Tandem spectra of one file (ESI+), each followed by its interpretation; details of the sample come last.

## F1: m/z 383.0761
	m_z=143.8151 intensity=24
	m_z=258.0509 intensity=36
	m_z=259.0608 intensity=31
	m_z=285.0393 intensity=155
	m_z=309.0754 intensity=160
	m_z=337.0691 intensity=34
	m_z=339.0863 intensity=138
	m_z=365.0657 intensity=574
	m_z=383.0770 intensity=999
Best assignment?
Tentative composition C20H15O8+. Estimated probability 0.86. It comes off at 746 s.
Fragment ions: 259.0608 C14H11O5+; 285.0393 C15H9O6+; 309.0754 C18H13O5+; 337.0691 C19H13O6+; 339.0863 C19H15O6+; 365.0657 C20H13O7+; 383.0770 C20H15O8+ (precursor)

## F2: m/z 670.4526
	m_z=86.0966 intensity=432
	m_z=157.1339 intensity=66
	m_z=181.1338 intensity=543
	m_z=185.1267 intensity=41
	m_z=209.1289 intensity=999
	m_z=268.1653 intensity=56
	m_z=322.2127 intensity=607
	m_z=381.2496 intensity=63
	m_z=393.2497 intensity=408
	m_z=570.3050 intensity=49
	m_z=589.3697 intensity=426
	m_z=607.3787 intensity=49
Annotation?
Fragments with one fitting formula: 157.1339 C8H17N2O+, 86.0966 C5H12N+. Often a marker: 86.0966 (leucine or isoleucine immonium); isomers are possible. Formula: undetermined. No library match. It comes off at 719 s.

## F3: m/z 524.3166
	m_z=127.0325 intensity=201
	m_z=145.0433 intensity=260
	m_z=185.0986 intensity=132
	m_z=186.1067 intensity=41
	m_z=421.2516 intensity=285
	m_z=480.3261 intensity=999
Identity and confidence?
Losses from the precursor: CO2 to 480.3261. Ranked ion formulas (unconfirmed): C27H46N3O5S+ 0.18. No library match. It comes off at 709 s.

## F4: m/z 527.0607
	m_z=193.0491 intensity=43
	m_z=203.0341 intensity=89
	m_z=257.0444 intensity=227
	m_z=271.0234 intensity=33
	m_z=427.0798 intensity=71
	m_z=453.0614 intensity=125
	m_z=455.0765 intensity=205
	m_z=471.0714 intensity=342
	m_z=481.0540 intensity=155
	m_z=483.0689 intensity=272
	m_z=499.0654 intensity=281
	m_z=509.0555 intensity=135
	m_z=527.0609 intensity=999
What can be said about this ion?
Losses from the precursor: CO to 499.0654, CO2 to 483.0689, CH2O2 to 481.0540, C2H2O3 to 453.0614. Ranked ion formulas (unconfirmed): C20H19N2O13S+ 0.29. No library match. It comes off at 819 s.

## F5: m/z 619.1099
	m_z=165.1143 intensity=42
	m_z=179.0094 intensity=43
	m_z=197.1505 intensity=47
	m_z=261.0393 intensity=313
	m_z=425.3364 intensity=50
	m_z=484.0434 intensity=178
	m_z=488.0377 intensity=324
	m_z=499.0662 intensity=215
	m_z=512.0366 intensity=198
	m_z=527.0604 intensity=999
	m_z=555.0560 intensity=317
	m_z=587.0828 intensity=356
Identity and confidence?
Losses from the precursor: CH4O to 587.0828. Ranked ion formulas (unconfirmed): C19H27N2O21+ 0.11. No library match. It comes off at 695 s.

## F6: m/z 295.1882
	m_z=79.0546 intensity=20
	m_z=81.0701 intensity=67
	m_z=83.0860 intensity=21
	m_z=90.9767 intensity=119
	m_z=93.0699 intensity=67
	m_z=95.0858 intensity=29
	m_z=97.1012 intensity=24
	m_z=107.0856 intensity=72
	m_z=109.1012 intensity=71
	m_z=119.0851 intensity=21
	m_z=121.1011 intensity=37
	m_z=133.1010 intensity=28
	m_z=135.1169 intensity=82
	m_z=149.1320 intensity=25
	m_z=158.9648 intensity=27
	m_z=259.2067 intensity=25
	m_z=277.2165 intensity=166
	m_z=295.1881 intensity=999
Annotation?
Tentative composition C15H28NaO4+. Estimated probability 0.58. It comes off at 816 s.
Fragment ions: 79.0546 C6H7+; 81.0701 C6H9+; 83.0860 C6H11+; 93.0699 C7H9+; 95.0858 C7H11+; 97.1012 C7H13+; 107.0856 C8H11+; 109.1012 C8H13+; 119.0851 C9H11+; 121.1011 C9H13+; 133.1010 C10H13+; 135.1169 C10H15+; 149.1320 C11H17+; 295.1881 C15H28NaO4+ (precursor)

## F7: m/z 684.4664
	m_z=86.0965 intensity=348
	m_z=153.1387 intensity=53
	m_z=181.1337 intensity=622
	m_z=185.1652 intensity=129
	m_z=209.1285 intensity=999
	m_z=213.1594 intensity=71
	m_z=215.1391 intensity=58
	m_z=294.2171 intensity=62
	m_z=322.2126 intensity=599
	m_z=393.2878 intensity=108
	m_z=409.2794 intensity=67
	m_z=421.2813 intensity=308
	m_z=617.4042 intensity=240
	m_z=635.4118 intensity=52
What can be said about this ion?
Fragments with one fitting formula: 153.1387 C9H17N2+, 86.0965 C5H12N+. Often a marker: 86.0965 (leucine or isoleucine immonium); isomers are possible. Formula: undetermined. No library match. It comes off at 818 s.

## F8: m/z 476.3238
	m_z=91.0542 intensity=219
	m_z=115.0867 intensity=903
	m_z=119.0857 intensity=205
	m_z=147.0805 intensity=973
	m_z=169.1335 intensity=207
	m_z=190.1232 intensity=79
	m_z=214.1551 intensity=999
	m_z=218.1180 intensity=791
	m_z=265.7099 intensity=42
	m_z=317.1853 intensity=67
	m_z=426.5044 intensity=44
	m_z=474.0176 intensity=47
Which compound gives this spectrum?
Tentative composition C25H42N5O4+. Estimated probability 0.51. It comes off at 702 s.
Fragment ions: 91.0542 C7H7+; 115.0867 C5H11N2O+; 119.0857 C9H11+; 147.0805 C10H11O+; 169.1335 C9H17N2O+; 190.1232 C12H16NO+; 214.1551 C10H20N3O2+; 218.1180 C13H16NO2+; 317.1853 C18H25N2O3+

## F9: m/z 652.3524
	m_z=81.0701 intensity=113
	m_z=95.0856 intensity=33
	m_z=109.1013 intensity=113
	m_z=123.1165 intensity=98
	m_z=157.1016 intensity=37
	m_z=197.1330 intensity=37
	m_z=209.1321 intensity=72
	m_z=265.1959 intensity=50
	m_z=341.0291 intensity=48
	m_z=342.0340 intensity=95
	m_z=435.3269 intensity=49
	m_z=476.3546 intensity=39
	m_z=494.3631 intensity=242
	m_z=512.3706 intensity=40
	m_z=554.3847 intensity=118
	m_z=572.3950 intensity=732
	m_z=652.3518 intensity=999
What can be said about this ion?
Losses from the precursor: SO3 to 572.3950. Fragments with one fitting formula: 157.1016 C12H13+, 123.1165 C9H15+, 109.1013 C8H13+, 81.0701 C6H9+. Ranked ion formulas (unconfirmed): C34H54NO9S+ 0.49. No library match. It comes off at 741 s.

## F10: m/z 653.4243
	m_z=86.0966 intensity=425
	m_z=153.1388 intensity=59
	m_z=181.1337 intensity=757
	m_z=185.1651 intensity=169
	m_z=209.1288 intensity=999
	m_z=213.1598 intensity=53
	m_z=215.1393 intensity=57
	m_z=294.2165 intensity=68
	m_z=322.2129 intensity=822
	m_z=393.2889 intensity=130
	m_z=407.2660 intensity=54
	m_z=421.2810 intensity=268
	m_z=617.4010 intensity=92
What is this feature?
Tentative composition C32H57N6O8+. This ion alone may not settle the call. Estimated probability 0.60. It comes off at 792 s.
Fragment ions: 86.0966 C5H12N+; 153.1388 C9H17N2+; 181.1337 C10H17N2O+; 185.1651 C10H21N2O+; 209.1288 C11H17N2O2+; 213.1598 C11H21N2O2+; 215.1393 C10H19N2O3+; 322.2129 C17H28N3O3+; 393.2889 C23H39NO4+•; 617.4010 C32H53N6O6+

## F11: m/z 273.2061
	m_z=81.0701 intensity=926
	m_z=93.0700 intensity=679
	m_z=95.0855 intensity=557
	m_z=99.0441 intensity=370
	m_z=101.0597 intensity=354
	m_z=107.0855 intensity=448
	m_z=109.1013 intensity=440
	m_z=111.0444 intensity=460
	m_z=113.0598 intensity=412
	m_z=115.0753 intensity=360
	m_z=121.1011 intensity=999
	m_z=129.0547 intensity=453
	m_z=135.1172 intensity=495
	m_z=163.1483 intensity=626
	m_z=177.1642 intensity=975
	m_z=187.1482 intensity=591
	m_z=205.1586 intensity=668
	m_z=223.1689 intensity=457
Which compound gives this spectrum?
Ranked ion formulas (unconfirmed): C15H29O4+ 0.83. If right, neutral C15H28O4, [M+H]+. Under C15H29O4+: peaks explained: 223.1689 C14H23O2+, 205.1586 C14H21O+, 187.1482 C14H19+, 177.1642 C13H21+, 163.1483 C12H19+, 135.1172 C10H15+, 129.0547 C6H9O3+, 121.1011 C9H13+, 115.0753 C6H11O2+, 113.0598 C6H9O2+, 111.0444 C6H7O2+, 109.1013 C8H13+, 107.0855 C8H11+, 101.0597 C5H9O2+, 99.0441 C5H7O2+, 95.0855 C7H11+, 93.0700 C7H9+, 81.0701 C6H9+. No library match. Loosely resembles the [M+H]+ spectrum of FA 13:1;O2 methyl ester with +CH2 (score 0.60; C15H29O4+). It comes off at 801 s.

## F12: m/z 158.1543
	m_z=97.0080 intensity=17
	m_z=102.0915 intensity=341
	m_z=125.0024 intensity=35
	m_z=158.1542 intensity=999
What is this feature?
C9H20NO+; most likely C9H19NO as [M+H]+. No structure assigned. Estimated probability 0.90. It comes off at 712 s.
Fragment ions: 102.0915 C5H12NO+; 158.1542 C9H20NO+ (precursor)

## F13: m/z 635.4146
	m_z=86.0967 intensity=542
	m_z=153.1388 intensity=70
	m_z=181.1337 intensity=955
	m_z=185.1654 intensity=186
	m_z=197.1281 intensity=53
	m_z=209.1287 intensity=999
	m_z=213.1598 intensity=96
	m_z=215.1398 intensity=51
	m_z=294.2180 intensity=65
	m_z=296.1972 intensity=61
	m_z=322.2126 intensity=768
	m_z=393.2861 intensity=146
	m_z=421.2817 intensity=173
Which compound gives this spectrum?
C32H55N6O7+; most likely C32H54N6O7 as [M+H]+. No structure assigned. Estimated probability 0.87. It comes off at 798 s.
Fragment ions: 86.0967 C5H12N+; 153.1388 C9H17N2+; 181.1337 C10H17N2O+; 185.1654 C10H21N2O+; 197.1281 C10H17N2O2+; 209.1287 C11H17N2O2+; 213.1598 C11H21N2O2+; 215.1398 C10H19N2O3+; 294.2180 C16H28N3O2+; 296.1972 C15H26N3O3+; 322.2126 C17H28N3O3+; 421.2817 C22H37N4O4+

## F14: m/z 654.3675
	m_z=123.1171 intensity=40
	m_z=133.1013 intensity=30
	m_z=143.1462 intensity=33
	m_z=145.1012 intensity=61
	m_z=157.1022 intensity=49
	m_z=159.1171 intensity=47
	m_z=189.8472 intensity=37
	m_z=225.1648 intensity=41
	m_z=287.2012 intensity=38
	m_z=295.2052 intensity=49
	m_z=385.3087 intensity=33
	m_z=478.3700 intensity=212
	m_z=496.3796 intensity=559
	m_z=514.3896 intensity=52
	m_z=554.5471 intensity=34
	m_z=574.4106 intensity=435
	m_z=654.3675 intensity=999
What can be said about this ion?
Losses from the precursor: SO3 to 574.4106. Fragments with one fitting formula: 159.1171 C12H15+, 157.1022 C12H13+, 145.1012 C11H13+, 133.1013 C10H13+, 123.1171 C9H15+. Ranked ion formulas (unconfirmed): C34H56NO9S+ 0.46. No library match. It comes off at 760 s.

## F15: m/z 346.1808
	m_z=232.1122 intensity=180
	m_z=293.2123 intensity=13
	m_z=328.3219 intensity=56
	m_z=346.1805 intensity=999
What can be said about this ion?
Tentative composition C23H24NO2+. Estimated probability 0.71. It comes off at 741 s.
Fragment ions: 232.1122 C17H14N+; 346.1805 C23H24NO2+ (precursor)

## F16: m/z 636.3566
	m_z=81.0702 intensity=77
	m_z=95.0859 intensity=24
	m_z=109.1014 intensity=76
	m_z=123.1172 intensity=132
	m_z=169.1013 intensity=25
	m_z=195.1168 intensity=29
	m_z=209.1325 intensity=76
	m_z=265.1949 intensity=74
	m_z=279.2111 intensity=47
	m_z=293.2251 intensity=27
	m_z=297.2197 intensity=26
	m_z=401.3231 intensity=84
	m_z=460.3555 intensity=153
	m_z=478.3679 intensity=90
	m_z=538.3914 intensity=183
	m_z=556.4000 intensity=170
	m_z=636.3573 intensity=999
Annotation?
Losses from the precursor: SO3 to 556.4000. Ranked ion formulas (unconfirmed): C34H54NO8S+ 0.58. If right, neutral C34H53NO8S, [M+H]+. Under C34H54NO8S+: fragment formulas: 556.4000 C34H54NO5+, 538.3914 C34H52NO4+, 478.3679 C32H48NO2+, 401.3231 C27H45S+, 293.2251 C22H29+, 279.2111 C21H27+, 265.1949 C20H25+, 209.1325 C16H17+, 195.1168 C15H15+, 169.1013 C13H13+, 123.1172 C9H15+, 109.1014 C8H13+, 95.0859 C7H11+, 81.0702 C6H9+. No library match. It comes off at 745 s.

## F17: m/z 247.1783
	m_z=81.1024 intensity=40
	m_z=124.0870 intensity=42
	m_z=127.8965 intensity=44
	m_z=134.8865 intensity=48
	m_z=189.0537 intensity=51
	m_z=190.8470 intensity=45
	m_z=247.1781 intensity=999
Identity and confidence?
Ion formula C13H24N2NaO+; adduct and structure open. This ion alone may not settle the call. It comes off at 732 s.

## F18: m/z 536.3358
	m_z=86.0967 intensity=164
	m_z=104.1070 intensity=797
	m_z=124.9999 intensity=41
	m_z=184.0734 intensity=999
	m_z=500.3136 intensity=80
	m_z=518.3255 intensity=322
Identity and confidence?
A weak lead: LPC 18:2;O, C26H50NO8P, [M+H]+. Estimated probability 0.95. It comes off at 807 s.
Fragment ions: 86.0967 C5H12N+; 104.1070 C5H14NO+; 124.9999 C2H6O4P+; 184.0734 C5H15NO4P+; 500.3136 C26H47NO6P+; 518.3255 C26H49NO7P+

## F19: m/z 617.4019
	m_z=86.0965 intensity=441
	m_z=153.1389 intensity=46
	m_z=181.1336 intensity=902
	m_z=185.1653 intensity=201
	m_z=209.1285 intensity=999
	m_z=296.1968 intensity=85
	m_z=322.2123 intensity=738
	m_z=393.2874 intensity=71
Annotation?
Tentative composition C32H53N6O6+. Estimated probability 0.51. It comes off at 819 s.
Fragment ions: 86.0965 C5H12N+; 153.1389 C9H17N2+; 181.1336 C10H17N2O+; 185.1653 C10H21N2O+; 209.1285 C11H17N2O2+; 296.1968 C15H26N3O3+; 322.2123 C17H28N3O3+; 393.2874 C21H37N4O3+

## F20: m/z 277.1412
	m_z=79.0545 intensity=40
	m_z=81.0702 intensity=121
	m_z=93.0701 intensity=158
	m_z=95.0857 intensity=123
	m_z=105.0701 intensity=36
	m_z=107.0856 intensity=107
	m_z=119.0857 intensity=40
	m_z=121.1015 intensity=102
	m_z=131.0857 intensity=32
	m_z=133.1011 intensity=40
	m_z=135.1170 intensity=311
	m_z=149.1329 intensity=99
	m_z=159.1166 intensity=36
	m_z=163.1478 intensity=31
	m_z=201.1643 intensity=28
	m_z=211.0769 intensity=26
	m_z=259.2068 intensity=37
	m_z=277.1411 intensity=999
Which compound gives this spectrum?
C14H22NaO4+; most likely C14H22O4 as [M+Na]+. No structure assigned. Estimated probability 0.86. It comes off at 739 s.
Fragment ions: 79.0545 C6H7+; 81.0702 C6H9+; 93.0701 C7H9+; 95.0857 C7H11+; 105.0701 C8H9+; 107.0856 C8H11+; 119.0857 C9H11+; 121.1015 C9H13+; 131.0857 C10H11+; 133.1011 C10H13+; 135.1170 C10H15+; 149.1329 C11H17+; 159.1166 C12H15+; 163.1478 C12H19+; 277.1411 C14H22NaO4+ (precursor)

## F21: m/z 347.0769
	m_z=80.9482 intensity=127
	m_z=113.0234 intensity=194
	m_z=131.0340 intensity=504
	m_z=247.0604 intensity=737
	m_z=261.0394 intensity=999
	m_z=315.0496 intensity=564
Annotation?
C17H15O8+; most likely C17H14O8 as [M+H]+. No structure assigned. Estimated probability 0.79. It comes off at 708 s.
Fragment ions: 113.0234 C5H5O3+; 131.0340 C5H7O4+; 247.0604 C13H11O5+; 261.0394 C13H9O6+; 315.0496 C16H11O7+

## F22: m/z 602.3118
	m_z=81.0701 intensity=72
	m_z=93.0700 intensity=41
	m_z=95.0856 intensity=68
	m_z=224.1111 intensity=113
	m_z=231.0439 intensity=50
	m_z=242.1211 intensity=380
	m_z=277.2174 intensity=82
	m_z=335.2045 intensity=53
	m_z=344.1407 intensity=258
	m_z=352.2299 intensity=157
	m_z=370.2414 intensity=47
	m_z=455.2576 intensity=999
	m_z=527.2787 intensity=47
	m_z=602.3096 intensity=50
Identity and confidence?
Fragments with one fitting formula: 95.0856 C7H11+, 81.0701 C6H9+. Formula: undetermined. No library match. It comes off at 753 s.

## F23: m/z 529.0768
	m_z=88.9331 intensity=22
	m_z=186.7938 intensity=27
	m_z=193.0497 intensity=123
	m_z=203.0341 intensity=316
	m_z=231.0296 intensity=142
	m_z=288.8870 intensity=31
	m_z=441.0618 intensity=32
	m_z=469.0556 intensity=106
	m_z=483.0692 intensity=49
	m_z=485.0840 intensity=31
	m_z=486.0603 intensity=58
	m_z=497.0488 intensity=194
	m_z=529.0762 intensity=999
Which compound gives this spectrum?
Losses from the precursor: CH4O to 497.0488, CH2O2 to 483.0692, C2H4O2 to 469.0556. Ranked ion formulas (unconfirmed): C28H17O11+ 0.75; C26H18NaO11+ 0.18. Under C28H17O11+: peaks explained: 483.0692 C27H15O9+, 441.0618 C25H13O8+, 231.0296 C12H7O5+, 203.0341 C11H7O4+. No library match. It comes off at 817 s.

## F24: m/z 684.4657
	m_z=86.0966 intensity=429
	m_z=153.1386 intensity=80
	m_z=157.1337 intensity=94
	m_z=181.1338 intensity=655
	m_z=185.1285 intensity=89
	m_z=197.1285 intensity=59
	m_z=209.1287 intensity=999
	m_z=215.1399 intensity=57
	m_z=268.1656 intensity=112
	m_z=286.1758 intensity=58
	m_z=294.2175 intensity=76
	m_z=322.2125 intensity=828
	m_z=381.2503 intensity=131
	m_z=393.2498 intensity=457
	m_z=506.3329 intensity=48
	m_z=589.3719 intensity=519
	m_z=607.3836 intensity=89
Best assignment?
Fragments with one fitting formula: 157.1337 C8H17N2O+, 153.1386 C9H17N2+, 86.0966 C5H12N+. Often a marker: 86.0966 (leucine or isoleucine immonium); isomers are possible. Formula: undetermined. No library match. It comes off at 736 s.

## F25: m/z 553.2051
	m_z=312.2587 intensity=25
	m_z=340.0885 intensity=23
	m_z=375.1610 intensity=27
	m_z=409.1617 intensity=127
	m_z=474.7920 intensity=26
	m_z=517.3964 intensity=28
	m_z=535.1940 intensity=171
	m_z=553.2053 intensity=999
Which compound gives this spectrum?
Tentative composition C28H34NaO10+. Estimated probability 0.81. It comes off at 776 s.
Fragment ions: 409.1617 C22H26NaO6+; 535.1940 C28H32NaO9+; 553.2053 C28H34NaO10+ (precursor)

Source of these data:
Organism: Fusarium culmorum
Instrument: Q-Exactive
Preparation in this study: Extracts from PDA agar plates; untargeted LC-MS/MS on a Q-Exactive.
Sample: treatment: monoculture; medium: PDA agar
Dataset: Fusarium - Serratia Interaction
Accession: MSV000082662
